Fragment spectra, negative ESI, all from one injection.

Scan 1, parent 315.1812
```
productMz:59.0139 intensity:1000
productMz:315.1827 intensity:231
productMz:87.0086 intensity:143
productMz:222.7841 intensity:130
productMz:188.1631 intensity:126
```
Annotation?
Fragments: 87.0086 C3H3O3-, 59.0139 C2H3O2-. Tentative composition C16H27O6-. The spectrum may be mixed. Retention time: 17.7 min. Energy setting: 30.

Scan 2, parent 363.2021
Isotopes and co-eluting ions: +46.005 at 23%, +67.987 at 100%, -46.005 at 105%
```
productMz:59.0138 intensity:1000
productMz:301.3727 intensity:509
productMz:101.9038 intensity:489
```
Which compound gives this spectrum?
Tentative composition C17H31O8-. Retention time: 17.7 min. Energy setting: 30.

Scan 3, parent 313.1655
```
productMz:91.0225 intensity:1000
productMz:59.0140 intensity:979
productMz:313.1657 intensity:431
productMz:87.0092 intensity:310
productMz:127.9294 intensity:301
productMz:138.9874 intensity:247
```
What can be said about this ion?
Tentative composition C16H25O6-. This scan alone may not settle the call. The spectrum may be mixed. Retention time: 17.7 min. Energy setting: 30.

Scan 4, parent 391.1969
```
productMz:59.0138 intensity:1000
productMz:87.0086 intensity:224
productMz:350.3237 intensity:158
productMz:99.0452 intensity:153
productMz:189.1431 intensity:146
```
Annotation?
Tentative composition C18H31O9-. The spectrum may be mixed. Retention time: 17.7 min. Energy setting: 30.

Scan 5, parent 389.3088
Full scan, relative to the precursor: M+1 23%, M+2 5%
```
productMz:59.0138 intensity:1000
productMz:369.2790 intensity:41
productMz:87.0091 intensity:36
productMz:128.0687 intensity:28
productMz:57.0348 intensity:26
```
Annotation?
Tentative formulas, best first: C22H45O3S- (score 0.81, explains 79%). Top candidate: [M-H]- of C22H46O3S. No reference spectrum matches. Retention time: 17.7 min. Energy setting: 30.

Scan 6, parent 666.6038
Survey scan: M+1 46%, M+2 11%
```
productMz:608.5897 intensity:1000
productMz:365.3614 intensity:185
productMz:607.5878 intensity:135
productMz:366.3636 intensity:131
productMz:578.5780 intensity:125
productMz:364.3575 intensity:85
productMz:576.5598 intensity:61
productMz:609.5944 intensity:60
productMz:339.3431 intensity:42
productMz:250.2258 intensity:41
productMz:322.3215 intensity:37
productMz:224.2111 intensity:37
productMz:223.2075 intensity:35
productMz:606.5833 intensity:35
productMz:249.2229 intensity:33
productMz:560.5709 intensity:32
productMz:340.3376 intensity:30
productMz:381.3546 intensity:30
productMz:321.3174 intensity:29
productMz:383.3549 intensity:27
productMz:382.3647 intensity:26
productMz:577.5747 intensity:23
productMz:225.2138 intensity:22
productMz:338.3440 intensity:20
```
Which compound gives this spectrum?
Tentative composition C41H80NO5-. Much of the strong signal is not assigned to this ion. Retention time: 17.7 min. Energy setting: 30.

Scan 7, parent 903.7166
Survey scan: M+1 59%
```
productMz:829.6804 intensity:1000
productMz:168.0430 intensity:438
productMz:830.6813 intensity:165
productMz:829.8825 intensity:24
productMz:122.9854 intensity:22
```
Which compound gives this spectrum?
Fragment formulas: 829.6804 C47H94N2O7P-, 168.0430 C4H11NO4P-. A weak lead: SM 43:1;O3, C48H97N2O7P, [M+CH3COO]-. Retention time: 17.7 min. Energy setting: 30.

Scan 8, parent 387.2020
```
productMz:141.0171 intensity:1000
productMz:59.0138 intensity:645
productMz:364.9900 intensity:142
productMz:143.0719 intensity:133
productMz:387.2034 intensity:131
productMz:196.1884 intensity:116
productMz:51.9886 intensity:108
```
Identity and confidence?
Tentative composition C19H31O8-. This scan alone may not settle the call. Much of the strong signal is not assigned to this ion. The spectrum may be mixed. Retention time: 17.7 min. Energy setting: 30.

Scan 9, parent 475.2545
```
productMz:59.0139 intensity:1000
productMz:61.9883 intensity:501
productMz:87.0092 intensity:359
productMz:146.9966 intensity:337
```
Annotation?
Tentative composition C23H39O10-. Another ion of the same compound would help confirm this. The spectrum may be mixed. Retention time: 17.7 min. Energy setting: 30.

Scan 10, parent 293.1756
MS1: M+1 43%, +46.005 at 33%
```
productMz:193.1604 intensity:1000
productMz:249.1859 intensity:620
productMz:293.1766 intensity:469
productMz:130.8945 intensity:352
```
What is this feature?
Neutral losses: CO2 to 249.1859. Main product ions: 249.1859 C16H25O2-, 193.1604 C13H21O-. Likely formula C17H26O4 ([M-H]-, ion C17H25O4-). Retention time: 17.8 min. Energy setting: 30.

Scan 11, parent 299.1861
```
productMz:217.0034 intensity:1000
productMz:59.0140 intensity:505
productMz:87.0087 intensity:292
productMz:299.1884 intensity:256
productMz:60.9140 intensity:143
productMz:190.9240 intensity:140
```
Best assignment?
Ion formula C16H27O5-; adduct and structure open. Another ion of the same compound would help confirm this. The spectrum may be mixed. Retention time: 17.8 min. Energy setting: 30.

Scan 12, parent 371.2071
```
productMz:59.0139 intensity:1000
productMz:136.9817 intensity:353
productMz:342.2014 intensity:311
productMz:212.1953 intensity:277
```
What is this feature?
Tentative composition C19H31O7-. The spectrum may be mixed. Retention time: 17.8 min. Energy setting: 30.

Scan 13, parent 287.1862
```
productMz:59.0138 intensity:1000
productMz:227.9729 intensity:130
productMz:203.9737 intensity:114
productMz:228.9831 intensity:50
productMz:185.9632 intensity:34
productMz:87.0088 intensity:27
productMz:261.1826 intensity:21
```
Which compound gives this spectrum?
Tentative composition C15H27O5-. Another ion of the same compound would help confirm this. The spectrum may be mixed. Retention time: 17.8 min. Energy setting: 30.

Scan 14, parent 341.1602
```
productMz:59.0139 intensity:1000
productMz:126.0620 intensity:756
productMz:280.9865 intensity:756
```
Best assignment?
Ion formula C17H25O7-; adduct and structure open. This scan alone may not settle the call. The spectrum may be mixed. Retention time: 17.8 min. Energy setting: 30.

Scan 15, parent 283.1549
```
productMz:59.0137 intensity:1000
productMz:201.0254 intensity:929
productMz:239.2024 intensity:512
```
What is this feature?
Tentative composition C15H23O5-. The spectrum may be mixed. Retention time: 17.8 min. Energy setting: 30.

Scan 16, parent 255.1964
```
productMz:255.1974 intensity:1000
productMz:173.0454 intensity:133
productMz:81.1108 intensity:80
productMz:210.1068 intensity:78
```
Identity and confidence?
Tentative composition C15H27O3-. This scan alone may not settle the call. The spectrum may be mixed. Retention time: 17.8 min. Energy setting: 30.

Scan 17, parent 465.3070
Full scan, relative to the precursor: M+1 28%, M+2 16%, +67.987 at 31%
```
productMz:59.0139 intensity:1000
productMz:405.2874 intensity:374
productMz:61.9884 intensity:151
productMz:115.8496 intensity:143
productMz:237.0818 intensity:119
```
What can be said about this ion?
Neutral losses: C2H4O2 to 405.2874. No formula scored well. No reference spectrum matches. Retention time: 17.8 min. Energy setting: 30.

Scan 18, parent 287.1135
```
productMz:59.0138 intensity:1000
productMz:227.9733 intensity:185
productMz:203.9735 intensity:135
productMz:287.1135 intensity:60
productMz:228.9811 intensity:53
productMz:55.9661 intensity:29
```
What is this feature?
Tentative composition C13H19O7-. The spectrum may be mixed. Retention time: 17.8 min. Energy setting: 30.

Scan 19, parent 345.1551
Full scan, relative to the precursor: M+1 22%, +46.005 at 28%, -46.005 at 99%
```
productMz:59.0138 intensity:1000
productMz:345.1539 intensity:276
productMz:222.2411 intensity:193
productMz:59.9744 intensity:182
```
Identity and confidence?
Tentative composition C16H25O8-. Retention time: 17.8 min. Energy setting: 30.

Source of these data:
Organism or sample type: Caenorhabditis elegans
Instrument: Thermo Orbitrap ID-X Tribrid
Preparation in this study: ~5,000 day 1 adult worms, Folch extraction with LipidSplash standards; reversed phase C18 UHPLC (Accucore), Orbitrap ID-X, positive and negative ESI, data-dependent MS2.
Sample metadata: time: day 1 adult; genotype: osm-8(dr170) mutant; material: whole worms (day 1 adults); medium: NGM plates with OP50, 51 mM NaCl; method: negative mode lipidomics, C18
Dataset: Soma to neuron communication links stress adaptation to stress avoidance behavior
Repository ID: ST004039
